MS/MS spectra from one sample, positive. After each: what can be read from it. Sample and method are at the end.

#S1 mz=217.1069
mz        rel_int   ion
83.050    15        C5H7O+ loss of C5H10O4
83.087    3
85.066    4
87.045    6         C4H7O2+ loss of C6H10O3
89.025    4
89.060    9         C4H9O2+ loss of C6H8O3
101.060   12        C5H9O2+ loss of C5H8O3
111.044   50        C6H7O2+ loss of C4H10O3
112.049   4
113.061   4
127.075   6         C7H11O2+ loss of C3H6O3
129.055   19        C6H9O3+ loss of C4H8O2
137.061   2
155.070   100       C8H11O3+ loss of C2H6O2
156.076   11
172.133   4
172.954   4
173.081   57        C8H13O4+ loss of C2H4O
174.087   7
176.934   2
193.950   3
194.943   30
195.943   4
199.097   8         C10H15O4+ loss of H2O
212.957   3
217.106   87        precursor
ID: Tentative composition C10H17O5+. Elutes at 2.2 min.

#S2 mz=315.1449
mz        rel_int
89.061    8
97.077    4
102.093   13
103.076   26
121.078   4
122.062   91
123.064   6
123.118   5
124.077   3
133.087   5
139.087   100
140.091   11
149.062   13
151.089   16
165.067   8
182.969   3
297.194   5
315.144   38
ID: Low-mass fragments fit 123.118 C9H15+, 89.061 C4H9O2+. Formula candidates: C16H19N4O3+ (88% of fragment height). Elutes at 2.1 min.

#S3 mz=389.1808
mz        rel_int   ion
83.050    7         C5H7O+
111.044   14        C6H7O2+
127.076   6         C7H11O2+
129.055   6         C6H9O3+
149.023   100       C8H5O3+
155.070   91        C8H11O3+
156.074   7
167.034   11        C8H7O4+
173.081   31        C8H13O4+
217.107   14        C10H17O5+ loss of C8H12O4
261.137   4
345.157   3
389.180   36        precursor
ID: [M+H]+ of C18H28O9; best candidate, uncertain: 1,4,7,14,17-pentaoxacyclotricosane-8,13,18,23-tetrone, O=C1CCCCC(=O)OCCOC(=O)CCCCC(=O)OCCOCCO1. Elutes at 2.2 min.
Chance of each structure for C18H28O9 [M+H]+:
- 65% 1,4,7,14,17-pentaoxacyclotricosane-8,13,18,23-tetrone, O=C1CCCCC(=O)OCCOC(=O)CCCCC(=O)OCCOCCO1
- 35% not listed

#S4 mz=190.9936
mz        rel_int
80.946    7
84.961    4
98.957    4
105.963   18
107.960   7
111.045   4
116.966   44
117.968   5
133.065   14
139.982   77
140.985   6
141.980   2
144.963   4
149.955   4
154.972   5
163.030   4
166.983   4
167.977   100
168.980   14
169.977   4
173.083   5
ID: Likely inorganic or metal-containing ion. Elutes at 2.2 min.

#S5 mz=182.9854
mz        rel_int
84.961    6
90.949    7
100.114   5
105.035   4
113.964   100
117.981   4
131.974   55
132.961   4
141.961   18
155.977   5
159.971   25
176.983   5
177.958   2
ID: Likely inorganic or metal-containing ion. Elutes at 2.2 min.

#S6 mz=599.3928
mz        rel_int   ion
84.082    29        C5H10N+
99.045    4         C5H7O2+
115.041   7         C5H7O3+
123.118   22        C9H15+
140.144   9         C9H18N+
159.067   20        C7H11O4+
166.161   8         C11H20N+
184.169   89        C11H22NO+
185.175   8
202.109   9         C9H16NO4+
211.037   6         C8H7N2O5+
216.123   100       C10H18NO4+
217.129   6
260.116   6
298.207   30
302.201   5
308.768   5
316.692   6
499.308   9
599.393   95        precursor
ID: Tentative composition C31H55N2O9+. Elutes at 2.2 min.

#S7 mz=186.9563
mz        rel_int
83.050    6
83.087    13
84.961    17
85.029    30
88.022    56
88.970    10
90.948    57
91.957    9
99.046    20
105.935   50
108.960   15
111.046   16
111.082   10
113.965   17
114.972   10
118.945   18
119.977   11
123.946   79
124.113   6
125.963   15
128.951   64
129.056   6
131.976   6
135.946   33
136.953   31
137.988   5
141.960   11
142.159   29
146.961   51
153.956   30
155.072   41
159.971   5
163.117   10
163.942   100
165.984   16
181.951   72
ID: Likely inorganic or metal-containing ion. Elutes at 2.2 min.

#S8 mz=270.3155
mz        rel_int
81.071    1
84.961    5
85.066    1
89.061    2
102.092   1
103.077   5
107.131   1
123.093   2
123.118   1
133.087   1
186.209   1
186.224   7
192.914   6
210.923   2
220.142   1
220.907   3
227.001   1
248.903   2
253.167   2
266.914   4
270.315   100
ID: Tentative composition C18H40N+. A better scan would help confirm this. Elutes at 2.2 min.

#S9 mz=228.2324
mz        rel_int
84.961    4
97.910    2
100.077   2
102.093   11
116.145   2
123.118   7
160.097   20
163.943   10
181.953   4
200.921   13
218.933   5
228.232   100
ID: Likely formula C14H29NO ([M+H]+, ion C14H30NO+). Elutes at 2.1 min.

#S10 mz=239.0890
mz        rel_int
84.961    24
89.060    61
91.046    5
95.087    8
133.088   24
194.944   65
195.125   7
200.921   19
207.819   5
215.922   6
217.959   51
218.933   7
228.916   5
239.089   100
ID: Tentative composition C10H16NaO5+. This ion alone may not settle the call. Elutes at 2.1 min.

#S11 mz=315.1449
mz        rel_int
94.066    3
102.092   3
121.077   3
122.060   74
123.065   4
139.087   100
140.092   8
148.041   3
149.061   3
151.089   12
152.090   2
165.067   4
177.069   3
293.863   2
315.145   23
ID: Formula candidates: C16H19N4O3+ (88% of fragment height). Elutes at 2.2 min.

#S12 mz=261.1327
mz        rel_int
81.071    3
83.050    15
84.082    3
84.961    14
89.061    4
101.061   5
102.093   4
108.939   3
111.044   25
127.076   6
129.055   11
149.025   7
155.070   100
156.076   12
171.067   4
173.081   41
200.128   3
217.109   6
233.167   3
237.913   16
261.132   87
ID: Reads as magnesium adduct ion (MgC12H19N3O2+). Elutes at 2.2 min.

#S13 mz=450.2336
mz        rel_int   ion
83.050    5         C5H7O+
111.046   13        C6H7O2+
155.070   100       C8H11O3+
156.076   8
173.083   19
217.111   15
218.113   2
389.189   12
433.152   3
433.207   83        C20H33O10+ loss of NH3
434.210   26
ID: [M+NH4]+ of C20H32O10, probably 1,4,7,14,17,20-hexaoxacyclohexacosane-8,13,21,26-tetrone, O=C1CCCCC(=O)OCCOCCOC(=O)CCCCC(=O)OCCOCCO1. Class: Carboxylic acids and derivatives. Elutes at 2.1 min.
Chance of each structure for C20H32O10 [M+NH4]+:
- 73% 1,4,7,14,17,20-hexaoxacyclohexacosane-8,13,21,26-tetrone, O=C1CCCCC(=O)OCCOCCOC(=O)CCCCC(=O)OCCOCCO1
- 27% not listed

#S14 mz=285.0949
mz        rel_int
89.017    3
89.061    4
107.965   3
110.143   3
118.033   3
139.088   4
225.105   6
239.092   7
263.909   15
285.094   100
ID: Tentative composition C11H18NaO7+. This ion alone may not settle the call. Elutes at 2.2 min.

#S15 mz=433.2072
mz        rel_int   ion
83.050    8         C5H7O+
111.044   16        C6H7O2+
113.060   2
127.075   4         C7H11O2+
129.055   5         C6H9O3+
155.070   100       C8H11O3+
156.074   10
173.081   20        C8H13O4+
174.084   2
217.107   16        C10H17O5+
218.110   3
261.133   2
389.181   7         C18H29O9+ loss of C2H4O
433.207   31        precursor
ID: [M+H]+ of C20H32O10; best candidate, uncertain: 1,4,7,14,17,20-hexaoxacyclohexacosane-8,13,21,26-tetrone, O=C1CCCCC(=O)OCCOCCOC(=O)CCCCC(=O)OCCOCCO1. Class: Carboxylic acids and derivatives. Elutes at 2.2 min.
Chance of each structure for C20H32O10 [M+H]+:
- 67% 1,4,7,14,17,20-hexaoxacyclohexacosane-8,13,21,26-tetrone, O=C1CCCCC(=O)OCCOCCOC(=O)CCCCC(=O)OCCOCCO1
- 33% not listed

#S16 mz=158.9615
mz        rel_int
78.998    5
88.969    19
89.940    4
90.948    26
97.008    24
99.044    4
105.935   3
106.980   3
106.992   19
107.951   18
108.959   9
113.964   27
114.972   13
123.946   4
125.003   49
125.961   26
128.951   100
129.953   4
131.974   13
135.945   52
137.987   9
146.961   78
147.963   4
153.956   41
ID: Likely inorganic or metal-containing ion. Elutes at 2.2 min.

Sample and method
Sample origin: Homo sapiens
Acquired on: Q Exactive
Study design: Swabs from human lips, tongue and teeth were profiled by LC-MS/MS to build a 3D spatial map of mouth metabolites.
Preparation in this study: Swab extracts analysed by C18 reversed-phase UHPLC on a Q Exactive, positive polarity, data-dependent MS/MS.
Material: mouth swab
Method: C18 RP-UHPLC, Q Exactive, positive mode
Dataset: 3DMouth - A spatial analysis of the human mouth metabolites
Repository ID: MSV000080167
